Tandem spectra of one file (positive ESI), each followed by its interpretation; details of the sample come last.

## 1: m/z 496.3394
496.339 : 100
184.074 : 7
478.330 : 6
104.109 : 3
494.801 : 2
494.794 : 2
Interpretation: Best ion formula, uncertain: C24H51NO7P+. tR 2.9 min.

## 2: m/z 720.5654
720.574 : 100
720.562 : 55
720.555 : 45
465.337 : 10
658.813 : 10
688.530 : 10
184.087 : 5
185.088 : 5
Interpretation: Best ion formula, uncertain: C39H80N2O7P+. The selected precursor is its M+1 isotope peak. Confidence 0.50. tR 7.0 min.

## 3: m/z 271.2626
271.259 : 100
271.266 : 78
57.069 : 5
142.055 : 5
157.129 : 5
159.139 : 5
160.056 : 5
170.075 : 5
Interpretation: Best ion formula, uncertain: C17H35O2+. tR 12.2 min.

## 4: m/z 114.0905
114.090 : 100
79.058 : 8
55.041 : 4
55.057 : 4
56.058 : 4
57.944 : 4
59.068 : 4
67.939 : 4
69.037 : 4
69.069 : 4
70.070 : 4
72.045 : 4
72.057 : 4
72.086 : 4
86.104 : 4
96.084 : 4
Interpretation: The ion is C6H12NO+. A better scan would help confirm this. tR 8.9 min.

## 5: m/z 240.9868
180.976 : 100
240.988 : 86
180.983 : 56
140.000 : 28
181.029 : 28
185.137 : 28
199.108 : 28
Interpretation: Likely inorganic or metal-containing ion. Confidence 0.65. tR 19.3 min.

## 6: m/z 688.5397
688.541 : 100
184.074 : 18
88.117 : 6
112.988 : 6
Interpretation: A weak lead: SM 32:3;O2, C37H71N2O6P, [M+NH4]+. Confidence 0.52. tR 7.0 min.

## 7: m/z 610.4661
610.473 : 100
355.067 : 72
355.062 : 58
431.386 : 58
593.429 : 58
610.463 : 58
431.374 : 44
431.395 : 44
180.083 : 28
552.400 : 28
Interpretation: Best ion formula, uncertain: C35H64NO7+. This spectrum alone may not be enough to confirm it. tR 6.5 min.

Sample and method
Species: Homo sapiens
Preparation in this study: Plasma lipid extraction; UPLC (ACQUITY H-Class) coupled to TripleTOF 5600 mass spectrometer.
Material: plasma
Clinical group: cervical intraepithelial neoplasia grade 1
Dataset: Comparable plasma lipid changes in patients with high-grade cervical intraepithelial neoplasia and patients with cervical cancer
